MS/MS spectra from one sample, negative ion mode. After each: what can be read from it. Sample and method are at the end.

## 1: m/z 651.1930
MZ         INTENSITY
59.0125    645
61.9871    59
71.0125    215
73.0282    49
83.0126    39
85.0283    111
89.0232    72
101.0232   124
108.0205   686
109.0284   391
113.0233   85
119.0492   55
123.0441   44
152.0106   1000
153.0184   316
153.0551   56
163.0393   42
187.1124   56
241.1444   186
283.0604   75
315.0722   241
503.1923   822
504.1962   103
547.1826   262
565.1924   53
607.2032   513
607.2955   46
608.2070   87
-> Precursor loses CO2 to 607.2032. Low-mass fragments fit 108.0205 C4H2N3O-. Energy setting: 27.5.

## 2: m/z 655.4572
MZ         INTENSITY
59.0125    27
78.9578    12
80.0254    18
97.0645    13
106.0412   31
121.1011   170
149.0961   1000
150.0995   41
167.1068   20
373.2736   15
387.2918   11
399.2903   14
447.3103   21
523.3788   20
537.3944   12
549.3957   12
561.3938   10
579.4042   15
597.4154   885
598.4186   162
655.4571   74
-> Tentative composition C40H63O7-. Energy setting: 27.5.

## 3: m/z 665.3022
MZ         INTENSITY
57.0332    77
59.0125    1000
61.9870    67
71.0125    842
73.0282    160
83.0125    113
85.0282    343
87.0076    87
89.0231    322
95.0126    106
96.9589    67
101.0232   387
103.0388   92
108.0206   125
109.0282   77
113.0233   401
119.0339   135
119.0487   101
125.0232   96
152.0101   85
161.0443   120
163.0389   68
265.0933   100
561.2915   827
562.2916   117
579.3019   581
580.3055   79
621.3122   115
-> Precursor loses CO2 to 621.3122, C3H2O3 to 579.3019. Low-mass fragments fit 108.0206 C4H2N3O-. Energy setting: 27.5.

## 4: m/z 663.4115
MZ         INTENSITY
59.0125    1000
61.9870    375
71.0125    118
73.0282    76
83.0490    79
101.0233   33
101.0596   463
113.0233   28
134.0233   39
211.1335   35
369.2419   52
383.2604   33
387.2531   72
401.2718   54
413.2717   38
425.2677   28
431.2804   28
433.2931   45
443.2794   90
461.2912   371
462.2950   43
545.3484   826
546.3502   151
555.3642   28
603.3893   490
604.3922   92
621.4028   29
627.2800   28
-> Ion formula C37H59O10-; adduct and structure open. Energy setting: 27.5.

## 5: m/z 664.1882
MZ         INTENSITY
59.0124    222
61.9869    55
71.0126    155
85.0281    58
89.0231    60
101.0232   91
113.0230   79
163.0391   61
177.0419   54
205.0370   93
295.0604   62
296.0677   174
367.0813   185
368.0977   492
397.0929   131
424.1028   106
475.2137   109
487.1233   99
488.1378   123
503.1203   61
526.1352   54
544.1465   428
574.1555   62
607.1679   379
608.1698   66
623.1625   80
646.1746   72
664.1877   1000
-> Tentative composition C30H34NO16-. Energy setting: 27.5.

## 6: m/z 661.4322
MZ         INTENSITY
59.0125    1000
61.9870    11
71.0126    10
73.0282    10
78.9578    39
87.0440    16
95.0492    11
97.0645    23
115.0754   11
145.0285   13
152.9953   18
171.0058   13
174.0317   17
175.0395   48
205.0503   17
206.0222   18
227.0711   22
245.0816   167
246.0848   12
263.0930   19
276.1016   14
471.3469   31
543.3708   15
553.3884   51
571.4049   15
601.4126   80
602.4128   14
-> Tentative composition C38H61O9-. Energy setting: 27.5.

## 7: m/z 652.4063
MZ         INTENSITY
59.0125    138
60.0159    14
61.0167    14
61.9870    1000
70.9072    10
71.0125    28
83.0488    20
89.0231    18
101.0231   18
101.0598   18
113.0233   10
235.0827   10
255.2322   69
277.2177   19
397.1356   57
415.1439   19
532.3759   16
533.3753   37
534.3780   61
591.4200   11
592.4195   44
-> Tentative composition C35H58NO10-. Energy setting: 27.5.

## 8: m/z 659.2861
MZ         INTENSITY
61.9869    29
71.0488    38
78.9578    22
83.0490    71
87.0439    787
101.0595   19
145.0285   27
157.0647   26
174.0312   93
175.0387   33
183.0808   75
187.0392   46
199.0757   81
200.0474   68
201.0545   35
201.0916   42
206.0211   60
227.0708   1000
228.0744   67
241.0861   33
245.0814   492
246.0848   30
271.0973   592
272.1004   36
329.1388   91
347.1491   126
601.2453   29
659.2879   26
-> Tentative composition C38H43O10-. Energy setting: 27.5.
Annotated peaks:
- 659.2879: C38H43O10- (precursor)
- 271.0973: C16H15O4-
- 245.0814: C14H13O4-
- 227.0708: C14H11O3-
- 201.0916: C13H13O2-
- 199.0757: C13H11O2-

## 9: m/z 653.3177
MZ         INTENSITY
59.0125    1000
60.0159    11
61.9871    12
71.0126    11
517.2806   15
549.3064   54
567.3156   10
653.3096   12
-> Tentative composition C33H49O13-. Energy setting: 27.5.

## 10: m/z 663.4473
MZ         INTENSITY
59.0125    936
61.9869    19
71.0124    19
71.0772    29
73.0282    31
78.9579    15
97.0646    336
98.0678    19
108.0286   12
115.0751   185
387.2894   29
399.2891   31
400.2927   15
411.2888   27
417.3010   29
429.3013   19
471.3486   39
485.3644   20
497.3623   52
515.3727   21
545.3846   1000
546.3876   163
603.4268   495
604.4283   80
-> Tentative composition C38H63O9-. Energy setting: 27.5.

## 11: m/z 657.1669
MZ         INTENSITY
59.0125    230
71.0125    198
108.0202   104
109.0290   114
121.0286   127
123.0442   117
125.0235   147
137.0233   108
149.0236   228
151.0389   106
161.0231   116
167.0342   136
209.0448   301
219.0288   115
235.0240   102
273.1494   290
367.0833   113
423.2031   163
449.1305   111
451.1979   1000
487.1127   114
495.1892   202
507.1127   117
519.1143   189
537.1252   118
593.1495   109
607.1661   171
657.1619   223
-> Low-mass fragments fit 108.0202 C4H2N3O-. Energy setting: 27.5.

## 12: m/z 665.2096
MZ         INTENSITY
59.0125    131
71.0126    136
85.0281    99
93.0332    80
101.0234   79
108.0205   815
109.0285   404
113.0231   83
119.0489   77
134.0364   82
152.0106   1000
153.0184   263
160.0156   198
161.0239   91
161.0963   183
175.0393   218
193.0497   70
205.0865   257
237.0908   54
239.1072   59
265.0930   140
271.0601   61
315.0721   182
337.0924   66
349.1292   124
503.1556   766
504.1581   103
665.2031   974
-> Low-mass fragments fit 108.0205 C4H2N3O-. Tentative formulas, best first: C32H33N4O12- (97% of fragment height). Energy setting: 27.5.

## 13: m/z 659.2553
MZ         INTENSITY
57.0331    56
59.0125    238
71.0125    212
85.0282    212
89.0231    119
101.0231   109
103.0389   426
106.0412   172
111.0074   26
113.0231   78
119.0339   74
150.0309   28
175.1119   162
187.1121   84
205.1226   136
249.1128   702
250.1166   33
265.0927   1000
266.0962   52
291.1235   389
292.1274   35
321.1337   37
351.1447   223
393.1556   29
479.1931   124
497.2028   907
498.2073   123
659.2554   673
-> Precursor loses C6H10O5 to 497.2028, C6H12O6 to 479.1931. Low-mass fragments fit 106.0412 C5H4N3-. Energy setting: 27.5.

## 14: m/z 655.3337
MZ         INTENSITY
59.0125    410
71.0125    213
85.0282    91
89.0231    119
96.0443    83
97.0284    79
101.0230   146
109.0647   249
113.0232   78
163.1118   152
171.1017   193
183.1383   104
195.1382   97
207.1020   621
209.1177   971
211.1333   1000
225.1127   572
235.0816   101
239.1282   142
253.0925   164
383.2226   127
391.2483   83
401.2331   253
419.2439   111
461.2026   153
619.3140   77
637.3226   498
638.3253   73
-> Tentative composition C33H51O13-. Energy setting: 27.5.
Annotated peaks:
- 637.3226: C33H49O12- (loss of H2O)
- 619.3140: C33H47O11- (loss of 2 H2O)
- 461.2026: C21H33O11-
- 419.2439: C24H35O6-
- 401.2331: C24H33O5-
- 383.2226: C24H31O4-
- 253.0925: C9H17O8-
- 225.1127: C12H17O4-
- 209.1177: C12H17O3-
- 207.1020: C12H15O3-
- 183.1383: C11H19O2-

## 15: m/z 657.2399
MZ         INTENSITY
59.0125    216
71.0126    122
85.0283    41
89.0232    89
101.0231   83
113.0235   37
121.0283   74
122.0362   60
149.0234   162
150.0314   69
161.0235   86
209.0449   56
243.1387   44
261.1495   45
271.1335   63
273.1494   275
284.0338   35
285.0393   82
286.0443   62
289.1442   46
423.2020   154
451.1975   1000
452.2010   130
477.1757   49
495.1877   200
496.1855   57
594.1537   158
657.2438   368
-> Precursor loses C6H10O5 to 495.1877. Low-mass fragments fit 150.0314 C6H4N3O2-, 122.0362 C5H4N3O-. Energy setting: 27.5.

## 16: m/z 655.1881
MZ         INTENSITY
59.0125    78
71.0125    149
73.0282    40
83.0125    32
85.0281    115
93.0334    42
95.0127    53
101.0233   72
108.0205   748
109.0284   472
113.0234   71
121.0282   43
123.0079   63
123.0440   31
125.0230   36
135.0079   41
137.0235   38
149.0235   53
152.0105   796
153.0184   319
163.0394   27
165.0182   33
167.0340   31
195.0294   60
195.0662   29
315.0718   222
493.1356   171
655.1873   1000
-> Precursor loses C6H10O5 to 493.1356. Low-mass fragments fit 108.0205 C4H2N3O-. Energy setting: 27.5.

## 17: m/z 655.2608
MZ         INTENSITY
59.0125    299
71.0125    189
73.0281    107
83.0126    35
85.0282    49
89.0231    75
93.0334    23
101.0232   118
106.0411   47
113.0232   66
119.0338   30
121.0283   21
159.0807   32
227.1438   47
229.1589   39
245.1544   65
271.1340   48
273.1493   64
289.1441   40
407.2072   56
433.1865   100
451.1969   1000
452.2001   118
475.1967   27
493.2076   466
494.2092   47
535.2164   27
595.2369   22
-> Ion C31H43O15-, likely [M-H]- of C31H44O15; structure open. Energy setting: 27.5.
Annotated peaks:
- 493.2076: C25H33O10-
- 451.1969: C23H31O9-
- 433.1865: C23H29O8-
- 407.2072: C22H31O7-
- 289.1441: C17H21O4-
- 273.1493: C17H21O3-
- 271.1340: C17H19O3-
- 245.1544: C16H21O2-
- 227.1438: C16H19O-

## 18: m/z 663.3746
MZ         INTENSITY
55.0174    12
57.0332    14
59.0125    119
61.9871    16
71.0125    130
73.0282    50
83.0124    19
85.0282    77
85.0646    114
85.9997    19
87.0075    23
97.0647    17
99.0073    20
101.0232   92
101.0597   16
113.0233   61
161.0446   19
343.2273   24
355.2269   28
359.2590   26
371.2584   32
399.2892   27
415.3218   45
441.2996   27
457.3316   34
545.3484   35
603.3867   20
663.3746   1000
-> Ion formula C36H55O11-; adduct and structure open. Energy setting: 27.5.

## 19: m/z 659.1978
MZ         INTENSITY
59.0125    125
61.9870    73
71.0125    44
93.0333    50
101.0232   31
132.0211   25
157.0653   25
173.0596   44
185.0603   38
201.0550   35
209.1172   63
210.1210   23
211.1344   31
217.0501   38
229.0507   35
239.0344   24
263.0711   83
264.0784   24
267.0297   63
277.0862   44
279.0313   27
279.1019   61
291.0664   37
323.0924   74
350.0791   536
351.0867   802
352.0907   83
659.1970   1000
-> Ion C32H35O15-, likely [M-H]- of C32H36O15; structure open. Energy setting: 27.5.

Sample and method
Source given for the study: Citrus trifoliata
Acquired on: Q Exactive
Dataset: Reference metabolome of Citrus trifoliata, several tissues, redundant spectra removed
